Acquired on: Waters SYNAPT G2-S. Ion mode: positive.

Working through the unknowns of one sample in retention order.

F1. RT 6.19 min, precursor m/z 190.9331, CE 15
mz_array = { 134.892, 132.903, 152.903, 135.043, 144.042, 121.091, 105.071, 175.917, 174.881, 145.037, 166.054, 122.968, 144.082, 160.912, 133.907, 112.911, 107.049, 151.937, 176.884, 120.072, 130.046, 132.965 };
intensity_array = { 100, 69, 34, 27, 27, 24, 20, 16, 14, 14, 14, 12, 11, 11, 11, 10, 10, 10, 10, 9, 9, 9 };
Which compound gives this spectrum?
Likely inorganic or metal-containing ion. A better scan would help confirm this. Estimated probability 0.74.

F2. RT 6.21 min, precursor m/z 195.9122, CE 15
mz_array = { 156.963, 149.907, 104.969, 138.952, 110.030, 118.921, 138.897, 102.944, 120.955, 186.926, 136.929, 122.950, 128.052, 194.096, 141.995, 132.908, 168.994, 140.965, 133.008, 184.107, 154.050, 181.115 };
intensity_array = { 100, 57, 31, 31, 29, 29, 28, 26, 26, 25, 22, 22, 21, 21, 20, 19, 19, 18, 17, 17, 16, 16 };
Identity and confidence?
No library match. No formula scored well. Losses from the precursor: CH2O2 to 149.907.

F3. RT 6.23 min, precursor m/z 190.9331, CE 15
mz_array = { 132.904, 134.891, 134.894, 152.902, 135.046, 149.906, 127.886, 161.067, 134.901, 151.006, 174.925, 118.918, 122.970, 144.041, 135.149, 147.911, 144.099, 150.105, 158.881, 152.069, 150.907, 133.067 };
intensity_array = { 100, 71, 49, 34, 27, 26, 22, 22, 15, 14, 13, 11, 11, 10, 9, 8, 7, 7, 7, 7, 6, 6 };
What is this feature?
Likely inorganic or metal-containing ion. A better scan would help confirm this. Estimated probability 0.63.
